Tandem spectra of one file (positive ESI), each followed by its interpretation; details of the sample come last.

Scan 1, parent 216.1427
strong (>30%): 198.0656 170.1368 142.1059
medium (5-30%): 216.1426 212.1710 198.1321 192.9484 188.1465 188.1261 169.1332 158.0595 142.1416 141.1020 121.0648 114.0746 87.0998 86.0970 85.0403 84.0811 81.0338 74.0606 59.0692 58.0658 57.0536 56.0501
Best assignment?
Composition C10H19N2O3+; not identified further. The selected precursor is its M+1 isotope peak. It comes off at 44 s.

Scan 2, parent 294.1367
strong (>30%): 248.1311 [C11H22NO3S+] 210.1125 [C11H16NO3+] 163.0421 [C6H11O3S+] 128.1069 [C7H14NO+] 127.0213 [C6H7OS+] 91.0216 [C3H7OS+] 86.0969 [C5H12N+] 70.0406 61.0113 [C2H5S+]
medium (5-30%): 294.1392 [C12H24NO5S+ (precursor)] 285.9364 258.1148 212.1097 [C11H18NOS+] 182.1176 [C10H16NO2+] 174.1121 [C8H16NO3+] 164.1064 [C10H14NO+] 158.1178 [C8H16NO2+] 154.0500 [C7H8NO3+] 145.0325 [C6H9O2S+] 144.1018 [C7H14NO2+] 132.1017 [C6H14NO2+] 103.0212 [C4H7OS+] 98.0963 [C6H12N+] 97.0288 [C5H5O2+] 88.0396 [C3H6NO2+] 75.0266 [C3H7S+] 74.0969 [C4H12N+] 73.0291 [C3H5O2+] 69.0338 [C4H5O+] 57.0342 [C3H5O+] 56.9536
Best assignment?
Ion C12H24NO5S+, likely [M+H]+ of C12H23NO5S; structure open. Likely class: Carboxylic acids and derivatives. It comes off at 81 s.

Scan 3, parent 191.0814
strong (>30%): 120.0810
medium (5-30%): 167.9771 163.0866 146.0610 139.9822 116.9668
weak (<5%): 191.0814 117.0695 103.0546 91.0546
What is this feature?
Formula candidates: C10H11N2O2+ 0.87. Top candidate: [M+H]+ of C10H10N2O2. Under C10H11N2O2+: fragment formulas: 163.0866 C9H11N2O+, 146.0610 C9H8NO+, 120.0810 C8H10N+. Mass differences fit CO to 163.0866. It comes off at 137 s.

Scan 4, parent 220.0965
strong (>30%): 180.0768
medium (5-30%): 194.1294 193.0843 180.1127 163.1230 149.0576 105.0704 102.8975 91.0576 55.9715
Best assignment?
Composition C12H14NO3+; not identified further. A better scan would help confirm this. It comes off at 146 s.

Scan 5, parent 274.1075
strong (>30%): 137.0235 [C7H5O3+] 121.0650 [C8H9O+]
medium (5-30%): 274.1049 [C15H16NO4+ (precursor)] 138.0911 [C8H12NO+]
weak (<5%): 212.0645 182.9896 70.0405 60.9221
What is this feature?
[M+H]+ of C15H15NO4; a weak lead is 2,5-dihydroxy-N-[2-(4-hydroxyphenyl)ethyl]benzamide, O=C(NCCc1ccc(O)cc1)c1cc(O)ccc1O or something close to it. It comes off at 207 s.
Candidates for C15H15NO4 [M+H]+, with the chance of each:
  2,5-dihydroxy-N-[2-(4-hydroxyphenyl)ethyl]benzamide, O=C(NCCc1ccc(O)cc1)c1cc(O)ccc1O, p=0.23
  3,4-dihydroxy-N-(4-hydroxyphenethyl)benzamide, O=C(NCCc1ccc(O)cc1)c1ccc(O)c(O)c1, p=0.09
  2,3-dihydroxy-N-[2-(4-hydroxyphenyl)ethyl]benzamide, O=C(NCCc1ccc(O)cc1)c1cccc(O)c1O, p=0.08
  none of these, p=0.60

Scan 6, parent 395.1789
strong (>30%): 275.1209 [C15H19N2OS+] 227.1176 [C14H15N2O+] 173.1073 [C11H13N2+] 121.0649 [C8H9O+] 105.0702 [C8H9+]
medium (5-30%): 395.1789 [C23H27N2O2S+ (precursor)] 217.0974 [C12H13N2O2+]
weak (<5%): 335.7638 275.0863 224.8705 103.0545 93.0701 [C7H9+]
Best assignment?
Best ion formula, uncertain: C23H27N2O2S+. It comes off at 231 s.

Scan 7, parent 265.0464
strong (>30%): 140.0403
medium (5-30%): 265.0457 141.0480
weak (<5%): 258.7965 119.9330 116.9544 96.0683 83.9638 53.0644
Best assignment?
Formula candidates: C12H13N2OS2+ 0.70. Top candidate: [M+H]+ of C12H12N2OS2. It comes off at 286 s.

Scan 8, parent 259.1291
strong (>30%): 136.0757 [C8H10NO+] 70.0657 [C4H8N+]
medium (5-30%): 233.1289 224.8628 155.0817 [C7H11N2O2+] 154.0748 147.0440 [C9H7O2+] 120.0808 [C8H10N+] 119.0499 [C8H7O+] 107.0494 [C7H7O+] 98.0606 [C5H8NO+]
What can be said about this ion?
Ion C11H19N2O5+, likely [M+H]+ of C11H18N2O5; structure open. Likely class: Carboxylic acids and derivatives. It comes off at 299 s.

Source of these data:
Species: Escherichia coli
Instrument: Q Exactive HF
Study design: Bacillus subtilis and Escherichia coli cultures were exposed to a pool of four xenobiotics (sulfamethoxazole, sulfadimethoxine, cyproconazole, asulam) to look for biotransformation products. Samples were taken over a time course, with a control run at each time point.
Preparation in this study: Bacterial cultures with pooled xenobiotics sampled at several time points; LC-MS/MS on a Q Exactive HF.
Run details: time: time point 7; method: Q Exactive HF
Project: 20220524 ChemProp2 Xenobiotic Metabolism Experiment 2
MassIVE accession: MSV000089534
